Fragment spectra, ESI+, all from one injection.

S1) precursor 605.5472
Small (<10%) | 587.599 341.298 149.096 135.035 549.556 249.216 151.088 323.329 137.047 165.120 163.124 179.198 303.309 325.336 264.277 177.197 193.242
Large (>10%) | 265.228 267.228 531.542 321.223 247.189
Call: Ion formula C39H73O4+; adduct and structure open. This scan alone may not settle the call. tR 62.4 min.

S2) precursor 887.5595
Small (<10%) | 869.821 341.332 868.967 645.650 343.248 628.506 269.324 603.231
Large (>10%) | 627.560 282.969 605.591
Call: Ion C47H84O13P+, likely [M+H]+ of C47H83O13P; structure open. This scan alone may not settle the call. tR 61.5 min.
Peaks:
282.969: C3H8O13P+

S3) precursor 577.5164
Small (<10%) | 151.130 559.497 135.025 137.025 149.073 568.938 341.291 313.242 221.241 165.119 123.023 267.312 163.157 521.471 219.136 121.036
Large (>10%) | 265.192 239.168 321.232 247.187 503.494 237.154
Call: Ion formula C37H69O4+; adduct and structure open. This scan alone may not settle the call. tR 63.3 min.

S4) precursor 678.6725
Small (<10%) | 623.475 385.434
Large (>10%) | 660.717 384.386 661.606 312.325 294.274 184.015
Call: Best ion formula, uncertain: C44H88NO3+. This scan alone may not settle the call. tR 63.2 min.

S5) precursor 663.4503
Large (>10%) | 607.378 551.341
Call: Ion formula C42H64O4P+; adduct and structure open. This scan alone may not settle the call. Some main peaks are unassigned, so the spectrum may be mixed. tR 61.6 min.

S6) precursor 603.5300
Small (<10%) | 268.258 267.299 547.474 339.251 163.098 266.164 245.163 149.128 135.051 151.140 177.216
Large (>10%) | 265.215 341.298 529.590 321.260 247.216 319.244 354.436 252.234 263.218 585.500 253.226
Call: Best ion formula, uncertain: C39H71O4+. This scan alone may not settle the call. tR 61.7 min.

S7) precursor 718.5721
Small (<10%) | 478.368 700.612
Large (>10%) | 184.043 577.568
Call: Best ion formula, uncertain: C40H81NO7P+. This scan alone may not settle the call. tR 63.4 min.

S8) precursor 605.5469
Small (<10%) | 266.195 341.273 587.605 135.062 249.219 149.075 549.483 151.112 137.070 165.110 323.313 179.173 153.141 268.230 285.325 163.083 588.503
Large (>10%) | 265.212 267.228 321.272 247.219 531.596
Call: Ion formula C39H73O4+; adduct and structure open. This scan alone may not settle the call. tR 63.6 min.

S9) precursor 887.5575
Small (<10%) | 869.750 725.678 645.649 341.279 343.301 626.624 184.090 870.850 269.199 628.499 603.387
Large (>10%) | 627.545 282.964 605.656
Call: Ion C45H85NaO13P+, likely [M+Na]+ of C45H85O13P; structure open. Likely class: Glycerophospholipids. This scan alone may not settle the call. tR 63.7 min.
Peaks:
341.279: C22H38NaO+

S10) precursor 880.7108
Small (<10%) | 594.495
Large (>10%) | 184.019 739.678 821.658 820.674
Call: Best ion formula, uncertain: C52H99NO7P+. tR 61.0 min.

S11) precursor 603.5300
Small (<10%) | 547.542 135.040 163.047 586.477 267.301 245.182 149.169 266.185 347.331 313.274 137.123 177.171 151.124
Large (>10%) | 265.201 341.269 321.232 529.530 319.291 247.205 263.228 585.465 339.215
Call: Ion formula C39H71O4+; adduct and structure open. This scan alone may not settle the call. tR 63.0 min.

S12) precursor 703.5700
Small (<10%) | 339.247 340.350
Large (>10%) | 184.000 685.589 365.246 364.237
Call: Tentative formulas, best first: C39H80N2O6P+ 0.42. tR 61.0 min.

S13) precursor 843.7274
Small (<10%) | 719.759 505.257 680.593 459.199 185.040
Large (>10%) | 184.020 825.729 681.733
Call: Best ion formula, uncertain: C49H100N2O6P+. This scan alone may not settle the call. tR 61.4 min.

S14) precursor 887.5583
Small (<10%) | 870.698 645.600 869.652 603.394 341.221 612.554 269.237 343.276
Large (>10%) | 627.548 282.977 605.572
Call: Ion C45H85NaO13P+, likely [M+Na]+ of C45H85O13P; structure open. Likely class: Glycerophospholipids. This scan alone may not settle the call. tR 62.6 min.

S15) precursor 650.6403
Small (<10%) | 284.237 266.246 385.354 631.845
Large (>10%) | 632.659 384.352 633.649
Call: Ion formula C42H84NO3+; adduct and structure open. This scan alone may not settle the call. tR 60.6 min.

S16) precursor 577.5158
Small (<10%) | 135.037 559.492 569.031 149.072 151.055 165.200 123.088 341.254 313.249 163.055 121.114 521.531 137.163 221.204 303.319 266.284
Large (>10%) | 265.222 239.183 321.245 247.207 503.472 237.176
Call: Ion formula C37H69O4+; adduct and structure open. This scan alone may not settle the call. tR 62.1 min.

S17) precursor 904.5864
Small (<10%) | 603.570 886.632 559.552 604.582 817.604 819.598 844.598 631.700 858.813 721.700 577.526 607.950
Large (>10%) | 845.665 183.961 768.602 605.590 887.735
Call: Best ion formula, uncertain: C47H87NO13P+. Some main peaks are unassigned, so the spectrum may be mixed. tR 63.3 min.

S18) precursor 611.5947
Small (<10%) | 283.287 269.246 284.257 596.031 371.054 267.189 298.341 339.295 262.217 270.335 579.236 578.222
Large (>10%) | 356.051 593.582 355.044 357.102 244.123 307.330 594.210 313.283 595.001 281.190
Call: Best ion formula, uncertain: C39H79O4+. Some main peaks are unassigned, so the spectrum may be mixed. tR 62.6 min.

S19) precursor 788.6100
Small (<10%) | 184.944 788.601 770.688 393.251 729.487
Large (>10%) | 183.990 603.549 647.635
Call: Best ion formula, uncertain: C44H87NO8P+. This scan alone may not settle the call. Some main peaks are unassigned, so the spectrum may be mixed. tR 60.9 min.

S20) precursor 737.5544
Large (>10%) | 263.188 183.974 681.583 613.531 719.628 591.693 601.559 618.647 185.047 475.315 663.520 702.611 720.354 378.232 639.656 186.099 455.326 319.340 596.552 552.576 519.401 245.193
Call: Best ion formula, uncertain: C42H78N2O6P+. This scan alone may not settle the call. tR 62.8 min.

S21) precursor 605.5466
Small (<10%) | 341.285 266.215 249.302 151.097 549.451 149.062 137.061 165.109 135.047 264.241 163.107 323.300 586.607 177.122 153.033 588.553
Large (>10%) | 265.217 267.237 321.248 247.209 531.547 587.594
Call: Ion formula C39H73O4+; adduct and structure open. This scan alone may not settle the call. tR 61.3 min.

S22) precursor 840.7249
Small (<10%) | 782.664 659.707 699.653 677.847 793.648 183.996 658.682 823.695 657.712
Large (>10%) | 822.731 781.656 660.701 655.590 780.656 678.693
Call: Best ion formula, uncertain: C50H98NO8+. tR 60.7 min.

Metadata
Species: Homo sapiens
Instrument: LTQ Orbitrap Velos
Preparation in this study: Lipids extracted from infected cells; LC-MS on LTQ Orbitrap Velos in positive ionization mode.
This injection: time: 60 h post-infection; material: cells; dose: MOI 5; method: lipidomics, positive ionization, LTQ Orbitrap Velos; treatment: mock infection; strain: 2B4
Data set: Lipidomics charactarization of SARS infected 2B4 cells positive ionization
Tags: proteomics
